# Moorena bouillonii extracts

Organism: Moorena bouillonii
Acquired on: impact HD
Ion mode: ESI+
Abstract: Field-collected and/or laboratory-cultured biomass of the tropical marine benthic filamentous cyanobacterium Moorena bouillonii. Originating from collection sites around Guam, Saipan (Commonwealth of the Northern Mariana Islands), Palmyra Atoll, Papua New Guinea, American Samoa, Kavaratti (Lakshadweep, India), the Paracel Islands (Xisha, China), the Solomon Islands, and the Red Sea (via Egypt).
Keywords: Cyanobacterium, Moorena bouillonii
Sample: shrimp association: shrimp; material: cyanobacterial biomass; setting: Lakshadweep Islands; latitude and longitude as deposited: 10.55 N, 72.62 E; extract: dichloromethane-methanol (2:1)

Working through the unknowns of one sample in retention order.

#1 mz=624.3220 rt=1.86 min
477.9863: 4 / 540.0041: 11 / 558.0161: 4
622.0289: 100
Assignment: Ion formula probably C28H50NO14+. This spectrum alone may not be enough to confirm it. Some main peaks are unassigned, so the spectrum may be mixed.

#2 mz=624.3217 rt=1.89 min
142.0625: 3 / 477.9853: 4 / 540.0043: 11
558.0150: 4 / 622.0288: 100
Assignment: Ion formula probably C28H50NO14+. This spectrum alone may not be enough to confirm it. Some main peaks are unassigned, so the spectrum may be mixed.

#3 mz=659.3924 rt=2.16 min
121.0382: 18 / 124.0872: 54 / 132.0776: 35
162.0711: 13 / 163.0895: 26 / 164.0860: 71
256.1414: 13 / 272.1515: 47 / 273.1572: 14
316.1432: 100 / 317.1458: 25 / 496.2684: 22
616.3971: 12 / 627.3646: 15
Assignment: Neutral losses: CH4O to 627.3646. Fragments with one fitting formula: 124.0872 C6H10N3+. No formula scored well. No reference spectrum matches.

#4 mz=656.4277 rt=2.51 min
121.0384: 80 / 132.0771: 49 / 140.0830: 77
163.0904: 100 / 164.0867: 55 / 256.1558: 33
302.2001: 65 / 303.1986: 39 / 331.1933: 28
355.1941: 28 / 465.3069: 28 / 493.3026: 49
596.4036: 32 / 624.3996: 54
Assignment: Neutral losses: CH4O to 624.3996. No formula scored well. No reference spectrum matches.

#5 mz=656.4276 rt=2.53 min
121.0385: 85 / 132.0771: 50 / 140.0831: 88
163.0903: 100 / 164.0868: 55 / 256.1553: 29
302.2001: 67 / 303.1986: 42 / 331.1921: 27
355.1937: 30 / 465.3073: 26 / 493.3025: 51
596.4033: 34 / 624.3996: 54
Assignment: Neutral losses: CH4O to 624.3996. No formula scored well. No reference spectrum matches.

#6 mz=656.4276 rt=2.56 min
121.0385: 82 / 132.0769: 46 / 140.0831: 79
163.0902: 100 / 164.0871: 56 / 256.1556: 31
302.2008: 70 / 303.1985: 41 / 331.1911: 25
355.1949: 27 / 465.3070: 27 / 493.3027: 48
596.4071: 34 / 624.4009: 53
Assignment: Neutral losses: CH4O to 624.4009, C2H4O2 to 596.4071. No formula scored well. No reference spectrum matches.

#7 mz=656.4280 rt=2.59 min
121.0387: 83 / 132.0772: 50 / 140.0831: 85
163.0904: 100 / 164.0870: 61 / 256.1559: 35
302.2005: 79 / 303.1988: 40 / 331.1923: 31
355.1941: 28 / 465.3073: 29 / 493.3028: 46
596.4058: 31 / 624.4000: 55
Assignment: Neutral losses: CH4O to 624.4000, C2H4O2 to 596.4058. No formula scored well. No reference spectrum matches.

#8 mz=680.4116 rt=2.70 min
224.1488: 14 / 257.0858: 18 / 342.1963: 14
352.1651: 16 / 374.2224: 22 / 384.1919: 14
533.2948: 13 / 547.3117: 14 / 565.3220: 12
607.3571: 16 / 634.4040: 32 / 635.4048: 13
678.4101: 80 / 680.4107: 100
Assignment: Neutral losses: CH2O2 to 634.4040. No formula scored well. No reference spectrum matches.

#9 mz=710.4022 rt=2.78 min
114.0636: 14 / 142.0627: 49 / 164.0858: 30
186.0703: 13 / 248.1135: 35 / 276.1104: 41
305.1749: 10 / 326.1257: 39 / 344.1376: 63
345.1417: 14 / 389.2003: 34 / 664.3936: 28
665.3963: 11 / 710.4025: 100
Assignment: Neutral losses: CH2O2 to 664.3936. No formula scored well. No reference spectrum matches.

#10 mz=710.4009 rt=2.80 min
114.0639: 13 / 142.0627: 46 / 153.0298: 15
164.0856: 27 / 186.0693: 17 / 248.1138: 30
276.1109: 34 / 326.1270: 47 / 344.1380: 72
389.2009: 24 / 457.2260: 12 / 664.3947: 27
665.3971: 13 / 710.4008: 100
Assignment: Neutral losses: CH2O2 to 664.3947. Fragments with one fitting formula: 153.0298 C6H5N2O3+. No formula scored well. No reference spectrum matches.

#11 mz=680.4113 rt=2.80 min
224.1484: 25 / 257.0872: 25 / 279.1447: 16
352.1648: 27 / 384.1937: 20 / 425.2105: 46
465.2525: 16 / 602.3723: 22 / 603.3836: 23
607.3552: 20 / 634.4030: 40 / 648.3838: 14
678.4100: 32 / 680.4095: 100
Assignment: Neutral losses: CH4O to 648.3838, CH2O2 to 634.4030. No formula scored well. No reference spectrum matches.

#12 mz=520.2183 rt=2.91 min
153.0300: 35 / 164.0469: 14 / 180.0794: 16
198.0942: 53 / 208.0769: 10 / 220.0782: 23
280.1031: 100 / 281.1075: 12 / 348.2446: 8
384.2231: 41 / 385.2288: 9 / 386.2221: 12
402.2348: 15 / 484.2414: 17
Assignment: Neutral losses: HCl to 484.2414. Fragments with one fitting formula: 153.0300 C6H5N2O3+. No formula scored well. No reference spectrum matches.

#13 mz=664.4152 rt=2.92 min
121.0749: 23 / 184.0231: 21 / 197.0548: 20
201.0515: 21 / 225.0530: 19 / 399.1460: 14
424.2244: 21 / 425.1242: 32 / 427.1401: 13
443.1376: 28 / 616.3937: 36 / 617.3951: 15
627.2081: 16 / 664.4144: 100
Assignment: No formula scored well. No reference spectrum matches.

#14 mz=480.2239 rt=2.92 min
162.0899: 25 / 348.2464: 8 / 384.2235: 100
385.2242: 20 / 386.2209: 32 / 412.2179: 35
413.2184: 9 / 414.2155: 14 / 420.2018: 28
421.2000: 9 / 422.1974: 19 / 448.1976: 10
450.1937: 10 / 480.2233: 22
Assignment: Neutral losses: CH4O to 448.1976, C2H4O2 to 420.2018. No formula scored well. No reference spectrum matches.

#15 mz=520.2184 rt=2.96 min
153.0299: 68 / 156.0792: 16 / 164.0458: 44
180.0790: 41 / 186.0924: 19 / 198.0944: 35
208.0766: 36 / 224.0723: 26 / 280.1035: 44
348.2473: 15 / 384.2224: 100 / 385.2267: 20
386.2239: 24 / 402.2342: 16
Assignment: Fragments with one fitting formula: 153.0299 C6H5N2O3+. No formula scored well. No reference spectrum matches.

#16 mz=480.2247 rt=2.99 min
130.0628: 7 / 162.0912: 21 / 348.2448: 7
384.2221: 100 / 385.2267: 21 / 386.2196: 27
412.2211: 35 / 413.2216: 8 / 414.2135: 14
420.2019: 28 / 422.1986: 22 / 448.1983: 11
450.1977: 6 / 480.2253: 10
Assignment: Neutral losses: CH4O to 448.1983, C2H4O2 to 420.2019. No formula scored well. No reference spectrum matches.

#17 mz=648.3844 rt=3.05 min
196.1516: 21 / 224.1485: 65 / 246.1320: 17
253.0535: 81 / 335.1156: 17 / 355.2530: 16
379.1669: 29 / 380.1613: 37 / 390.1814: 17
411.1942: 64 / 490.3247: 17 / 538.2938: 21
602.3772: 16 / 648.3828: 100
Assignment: Neutral losses: CH2O2 to 602.3772. No formula scored well. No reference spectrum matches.

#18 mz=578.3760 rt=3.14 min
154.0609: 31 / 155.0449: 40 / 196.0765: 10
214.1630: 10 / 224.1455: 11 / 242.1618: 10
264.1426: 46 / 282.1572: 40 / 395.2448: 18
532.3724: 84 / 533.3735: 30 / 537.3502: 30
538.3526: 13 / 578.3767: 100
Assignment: Fragments with one fitting formula: 155.0449 C6H7N2O3+, 154.0609 C6H8N3O2+. No formula scored well. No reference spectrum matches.

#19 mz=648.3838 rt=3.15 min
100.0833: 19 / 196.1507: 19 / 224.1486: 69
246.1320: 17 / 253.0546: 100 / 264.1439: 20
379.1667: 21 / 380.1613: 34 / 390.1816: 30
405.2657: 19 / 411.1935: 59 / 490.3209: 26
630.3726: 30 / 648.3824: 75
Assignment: Neutral losses: H2O to 630.3726. No formula scored well. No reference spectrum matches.

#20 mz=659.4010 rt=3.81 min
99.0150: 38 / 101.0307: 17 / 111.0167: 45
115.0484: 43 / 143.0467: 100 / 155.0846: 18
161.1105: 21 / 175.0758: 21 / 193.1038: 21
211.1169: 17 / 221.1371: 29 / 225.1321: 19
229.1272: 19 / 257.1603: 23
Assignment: No formula scored well. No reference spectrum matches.

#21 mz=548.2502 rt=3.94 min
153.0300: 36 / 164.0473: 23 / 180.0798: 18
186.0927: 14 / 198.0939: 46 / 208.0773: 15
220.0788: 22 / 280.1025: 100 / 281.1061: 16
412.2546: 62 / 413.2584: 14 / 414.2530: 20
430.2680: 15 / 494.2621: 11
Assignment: Fragments with one fitting formula: 153.0300 C6H5N2O3+. No formula scored well. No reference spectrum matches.

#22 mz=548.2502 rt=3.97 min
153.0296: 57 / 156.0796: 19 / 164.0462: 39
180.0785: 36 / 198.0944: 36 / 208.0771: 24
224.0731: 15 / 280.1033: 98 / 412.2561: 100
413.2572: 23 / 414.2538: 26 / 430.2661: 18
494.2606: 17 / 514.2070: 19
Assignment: Fragments with one fitting formula: 153.0296 C6H5N2O3+. No formula scored well. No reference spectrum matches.

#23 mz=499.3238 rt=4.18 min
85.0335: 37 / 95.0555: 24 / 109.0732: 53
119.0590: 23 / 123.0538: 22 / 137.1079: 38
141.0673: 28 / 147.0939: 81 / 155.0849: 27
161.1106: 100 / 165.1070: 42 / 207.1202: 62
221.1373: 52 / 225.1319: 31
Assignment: Fragments with one fitting formula: 137.1079 C8H13N2+. No formula scored well. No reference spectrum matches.

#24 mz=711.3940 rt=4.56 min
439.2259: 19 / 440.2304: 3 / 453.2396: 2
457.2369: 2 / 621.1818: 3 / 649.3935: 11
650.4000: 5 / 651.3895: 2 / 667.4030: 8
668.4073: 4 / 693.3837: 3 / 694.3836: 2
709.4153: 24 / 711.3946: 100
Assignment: Neutral losses: H2O to 693.3837, CO2 to 667.4030. No formula scored well. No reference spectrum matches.

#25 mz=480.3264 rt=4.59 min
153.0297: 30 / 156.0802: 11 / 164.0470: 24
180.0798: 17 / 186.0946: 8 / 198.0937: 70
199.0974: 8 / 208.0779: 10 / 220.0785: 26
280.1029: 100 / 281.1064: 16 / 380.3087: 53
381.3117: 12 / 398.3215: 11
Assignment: Fragments with one fitting formula: 156.0802 C11H10N+, 153.0297 C6H5N2O3+. No formula scored well. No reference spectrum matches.

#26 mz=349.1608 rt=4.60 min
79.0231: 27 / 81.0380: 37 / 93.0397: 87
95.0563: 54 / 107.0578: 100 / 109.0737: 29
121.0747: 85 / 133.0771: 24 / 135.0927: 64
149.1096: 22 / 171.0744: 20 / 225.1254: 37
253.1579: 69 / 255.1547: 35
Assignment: No formula scored well. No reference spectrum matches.

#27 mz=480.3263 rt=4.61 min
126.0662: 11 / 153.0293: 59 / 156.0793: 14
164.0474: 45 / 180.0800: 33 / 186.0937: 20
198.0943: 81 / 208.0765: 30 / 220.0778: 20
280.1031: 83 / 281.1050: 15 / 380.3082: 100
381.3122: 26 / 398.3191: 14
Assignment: Fragments with one fitting formula: 153.0293 C6H5N2O3+, 126.0662 C5H8N3O+. Candidate ion formulas, none certain: C26H46N3O3S+ (score 0.39, explains 65%). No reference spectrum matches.

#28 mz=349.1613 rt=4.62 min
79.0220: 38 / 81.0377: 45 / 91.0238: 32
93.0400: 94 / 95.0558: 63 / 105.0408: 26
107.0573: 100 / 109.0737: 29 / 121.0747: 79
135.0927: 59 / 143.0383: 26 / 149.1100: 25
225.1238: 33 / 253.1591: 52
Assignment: No formula scored well. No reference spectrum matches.

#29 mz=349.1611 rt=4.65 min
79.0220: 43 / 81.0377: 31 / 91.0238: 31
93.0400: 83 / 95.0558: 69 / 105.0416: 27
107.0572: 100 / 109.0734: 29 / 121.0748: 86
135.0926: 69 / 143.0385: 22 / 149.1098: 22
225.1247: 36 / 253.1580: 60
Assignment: No formula scored well. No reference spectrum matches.
